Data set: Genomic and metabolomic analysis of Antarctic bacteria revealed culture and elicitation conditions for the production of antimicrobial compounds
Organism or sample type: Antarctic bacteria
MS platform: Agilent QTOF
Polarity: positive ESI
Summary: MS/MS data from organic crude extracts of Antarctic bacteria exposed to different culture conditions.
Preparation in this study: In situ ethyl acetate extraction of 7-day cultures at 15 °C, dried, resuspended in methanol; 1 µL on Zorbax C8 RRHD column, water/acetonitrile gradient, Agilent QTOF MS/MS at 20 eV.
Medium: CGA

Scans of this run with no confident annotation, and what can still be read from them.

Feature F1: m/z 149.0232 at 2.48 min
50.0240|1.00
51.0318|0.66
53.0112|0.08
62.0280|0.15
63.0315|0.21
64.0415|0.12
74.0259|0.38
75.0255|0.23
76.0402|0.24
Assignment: Ion formula probably C8H5O3+. Much of the strong signal is not assigned to this ion.

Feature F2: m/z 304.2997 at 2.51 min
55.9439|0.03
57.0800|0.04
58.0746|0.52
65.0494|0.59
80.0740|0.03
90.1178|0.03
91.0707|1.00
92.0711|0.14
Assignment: Ion formula C21H38N+; adduct and structure open. Much of the strong signal is not assigned to this ion.

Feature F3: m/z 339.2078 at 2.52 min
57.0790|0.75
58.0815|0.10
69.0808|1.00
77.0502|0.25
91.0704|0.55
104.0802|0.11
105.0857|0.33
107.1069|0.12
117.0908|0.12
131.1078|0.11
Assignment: Ion formula probably C21H27N2O2+. This scan alone may not settle the call. Much of the strong signal is not assigned to this ion.

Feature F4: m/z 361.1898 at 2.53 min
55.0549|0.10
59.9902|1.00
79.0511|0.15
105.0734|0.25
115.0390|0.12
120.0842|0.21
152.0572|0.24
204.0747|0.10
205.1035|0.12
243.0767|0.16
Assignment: Ion formula probably C21H26N2NaO2+. This ion alone may not settle the call. Much of the strong signal is not assigned to this ion.

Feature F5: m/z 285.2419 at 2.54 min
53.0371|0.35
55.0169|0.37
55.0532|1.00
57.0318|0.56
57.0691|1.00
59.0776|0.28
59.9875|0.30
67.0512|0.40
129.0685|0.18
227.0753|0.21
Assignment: C17H33O3+; most likely C17H32O3 as [M+H]+. No structure assigned. Estimated probability 0.70.

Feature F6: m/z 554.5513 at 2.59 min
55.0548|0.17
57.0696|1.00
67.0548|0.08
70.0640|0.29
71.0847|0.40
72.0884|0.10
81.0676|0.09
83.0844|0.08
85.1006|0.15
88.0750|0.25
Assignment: Fragments: 85.1006 C6H13+, 83.0844 C6H11+, 71.0847 C5H11+, 67.0548 C5H7+, 57.0696 C4H9+, 55.0548 C4H7+. Ion formula probably C35H72NO3+. Estimated probability 0.88.

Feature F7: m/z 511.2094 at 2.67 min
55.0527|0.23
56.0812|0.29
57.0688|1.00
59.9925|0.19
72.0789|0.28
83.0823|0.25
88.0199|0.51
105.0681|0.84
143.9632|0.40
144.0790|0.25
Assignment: Low-mass fragments fit 57.0688 C4H9+, 55.0527 C4H7+.

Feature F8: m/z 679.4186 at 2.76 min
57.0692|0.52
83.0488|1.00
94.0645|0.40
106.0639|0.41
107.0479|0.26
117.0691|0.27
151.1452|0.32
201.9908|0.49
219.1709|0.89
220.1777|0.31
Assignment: Low-mass fragments fit 57.0692 C4H9+.

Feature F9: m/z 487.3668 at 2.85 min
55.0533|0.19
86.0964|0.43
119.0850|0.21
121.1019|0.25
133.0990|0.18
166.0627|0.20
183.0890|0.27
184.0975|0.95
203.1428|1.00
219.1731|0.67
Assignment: Main product ions: 219.1731 C15H23O+, 203.1428 C14H19O+. Tentatively CC(C)CC(C)N(Cc1cc(C(C)(C)C)c(O)c(C(C)(C)C)c1)c1ccc(Nc2ccccc2)cc1 or a related isomer (C33H46N2O, [M+H]+). Estimated probability 0.51.
Candidates for C33H46N2O [M+H]+, with the chance of each: 0.39 CC(C)CC(C)N(Cc1cc(C(C)(C)C)c(O)c(C(C)(C)C)c1)c1ccc(Nc2ccccc2)cc1; 0.61 other

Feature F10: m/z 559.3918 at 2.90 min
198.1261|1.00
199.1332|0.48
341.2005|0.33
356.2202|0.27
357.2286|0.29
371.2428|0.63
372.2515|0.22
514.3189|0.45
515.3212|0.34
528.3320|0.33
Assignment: Not annotated.

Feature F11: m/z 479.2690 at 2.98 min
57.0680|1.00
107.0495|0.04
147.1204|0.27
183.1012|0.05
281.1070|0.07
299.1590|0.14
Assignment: Ion formula probably C28H41NaO3P+. This ion alone may not settle the call. Much of the strong signal is not assigned to this ion.

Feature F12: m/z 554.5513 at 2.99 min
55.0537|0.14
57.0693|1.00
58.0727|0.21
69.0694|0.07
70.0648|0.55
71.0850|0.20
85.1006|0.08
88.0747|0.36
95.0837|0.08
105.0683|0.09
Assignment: Ion formula probably C35H72NO3+. Estimated probability 0.88.

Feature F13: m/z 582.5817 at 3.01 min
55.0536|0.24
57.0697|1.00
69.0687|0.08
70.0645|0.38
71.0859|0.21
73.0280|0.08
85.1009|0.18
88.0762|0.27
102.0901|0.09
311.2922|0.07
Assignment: Low-mass fragments fit 88.0762 C4H10NO+, 70.0645 C4H8N+, 57.0697 C4H9+. Ranked ion formulas (unconfirmed): C37H76NO3+ (score 0.71, explains 84%). Top candidate: [M+H]+ of C37H75NO3.

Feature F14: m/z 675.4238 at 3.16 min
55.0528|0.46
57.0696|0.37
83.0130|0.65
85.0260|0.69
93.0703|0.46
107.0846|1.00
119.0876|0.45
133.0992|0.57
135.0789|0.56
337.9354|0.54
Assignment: Low-mass fragments fit 93.0703 C7H9+, 83.0130 C4H3O2+, 55.0528 C4H7+.

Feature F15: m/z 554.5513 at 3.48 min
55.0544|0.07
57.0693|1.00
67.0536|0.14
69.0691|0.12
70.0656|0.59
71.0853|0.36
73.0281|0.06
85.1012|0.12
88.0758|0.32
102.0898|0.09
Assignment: Ion formula probably C35H72NO3+. Estimated probability 0.88.

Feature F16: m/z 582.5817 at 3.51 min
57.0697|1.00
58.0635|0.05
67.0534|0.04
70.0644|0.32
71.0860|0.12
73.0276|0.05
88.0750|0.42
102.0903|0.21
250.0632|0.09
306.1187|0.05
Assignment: Low-mass fragments fit 88.0750 C4H10NO+, 70.0644 C4H8N+, 57.0697 C4H9+. Ranked ion formulas (unconfirmed): C37H76NO3+ (score 0.75, explains 79%). Top candidate: [M+H]+ of C37H75NO3.
